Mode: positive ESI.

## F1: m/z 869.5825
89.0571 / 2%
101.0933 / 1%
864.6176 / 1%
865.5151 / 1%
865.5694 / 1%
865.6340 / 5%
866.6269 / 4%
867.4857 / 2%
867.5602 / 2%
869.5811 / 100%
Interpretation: Ion formula probably C42H86NaO16+. This ion alone may not settle the call. Retention 6.3 min.

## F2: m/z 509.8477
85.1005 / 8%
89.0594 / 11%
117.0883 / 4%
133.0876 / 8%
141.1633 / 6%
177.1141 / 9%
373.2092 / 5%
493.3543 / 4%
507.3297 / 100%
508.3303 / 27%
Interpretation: Small ions: 141.1633 C10H21+, 89.0594 C4H9O2+, 85.1005 C6H13+. Retention 6.3 min.

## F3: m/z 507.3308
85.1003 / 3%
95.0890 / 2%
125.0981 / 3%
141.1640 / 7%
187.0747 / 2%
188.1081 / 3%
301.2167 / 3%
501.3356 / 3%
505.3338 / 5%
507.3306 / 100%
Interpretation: Ion formula probably C29H47O7+. Retention 6.3 min.

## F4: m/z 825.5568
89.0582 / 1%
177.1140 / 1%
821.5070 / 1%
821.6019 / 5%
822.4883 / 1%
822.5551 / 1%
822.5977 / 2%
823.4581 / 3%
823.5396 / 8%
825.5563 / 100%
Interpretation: Ion formula probably C40H82NaO15+. This ion alone may not settle the call. Retention 6.3 min.

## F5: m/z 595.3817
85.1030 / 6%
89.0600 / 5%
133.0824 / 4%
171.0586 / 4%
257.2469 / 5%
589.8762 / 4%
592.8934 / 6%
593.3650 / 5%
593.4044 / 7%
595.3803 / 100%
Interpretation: Ion formula probably C33H55O9+. A better scan would help confirm this. Retention 6.3 min.

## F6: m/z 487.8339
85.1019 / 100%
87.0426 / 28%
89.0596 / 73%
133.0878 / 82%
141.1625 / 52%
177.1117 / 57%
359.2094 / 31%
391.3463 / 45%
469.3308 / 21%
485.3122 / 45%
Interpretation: Small ions: 89.0596 C4H9O2+. Possible markers: 89.0596 (polyethylene glycol unit). Retention 6.3 min.

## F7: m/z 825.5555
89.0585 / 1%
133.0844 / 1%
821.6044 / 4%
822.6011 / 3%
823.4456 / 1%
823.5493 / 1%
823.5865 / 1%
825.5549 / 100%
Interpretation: Ion formula probably C40H82NaO15+. This ion alone may not settle the call. Retention 6.3 min.

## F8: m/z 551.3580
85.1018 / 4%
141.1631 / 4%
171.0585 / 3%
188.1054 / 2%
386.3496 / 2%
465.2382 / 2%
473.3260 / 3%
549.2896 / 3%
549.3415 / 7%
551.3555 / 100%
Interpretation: Small ions: 141.1631 C10H21+. Retention 6.2 min.

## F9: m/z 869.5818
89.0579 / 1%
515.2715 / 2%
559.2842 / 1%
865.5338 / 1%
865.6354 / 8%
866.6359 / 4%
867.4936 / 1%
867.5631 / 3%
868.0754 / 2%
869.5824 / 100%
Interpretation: Ion formula probably C42H86NaO16+. This ion alone may not settle the call. Retention 6.3 min.

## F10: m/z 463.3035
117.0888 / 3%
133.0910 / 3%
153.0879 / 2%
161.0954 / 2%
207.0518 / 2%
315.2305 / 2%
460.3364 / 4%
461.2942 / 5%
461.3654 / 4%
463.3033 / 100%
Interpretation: Ion formula probably C25H44NaO6+. This ion alone may not settle the call. Retention 6.3 min.

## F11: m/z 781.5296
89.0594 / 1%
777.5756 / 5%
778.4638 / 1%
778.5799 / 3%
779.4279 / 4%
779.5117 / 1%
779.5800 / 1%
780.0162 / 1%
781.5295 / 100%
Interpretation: Ion formula probably C38H78NaO14+. This ion alone may not settle the call. Retention 6.3 min.

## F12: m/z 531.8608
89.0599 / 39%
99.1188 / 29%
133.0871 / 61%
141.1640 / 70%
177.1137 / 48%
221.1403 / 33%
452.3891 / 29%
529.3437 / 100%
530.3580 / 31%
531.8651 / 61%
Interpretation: Small ions: 141.1640 C10H21+, 89.0599 C4H9O2+. Possible markers: 89.0599 (polyethylene glycol unit). Retention 6.3 min.

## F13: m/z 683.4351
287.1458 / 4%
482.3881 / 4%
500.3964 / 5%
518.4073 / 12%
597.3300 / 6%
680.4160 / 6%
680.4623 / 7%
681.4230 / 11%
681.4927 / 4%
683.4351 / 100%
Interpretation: Ion formula probably C37H63O11+. A better scan would help confirm this. Retention 6.2 min.

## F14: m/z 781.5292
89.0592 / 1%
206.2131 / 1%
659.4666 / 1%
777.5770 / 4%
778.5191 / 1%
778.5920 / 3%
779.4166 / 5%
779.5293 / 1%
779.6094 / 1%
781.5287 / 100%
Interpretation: Ion formula probably C38H78NaO14+. This ion alone may not settle the call. Retention 6.3 min.

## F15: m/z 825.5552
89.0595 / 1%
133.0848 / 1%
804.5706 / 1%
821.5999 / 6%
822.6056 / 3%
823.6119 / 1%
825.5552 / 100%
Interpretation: Ion formula probably C40H82NaO15+. This ion alone may not settle the call. Retention 6.3 min.
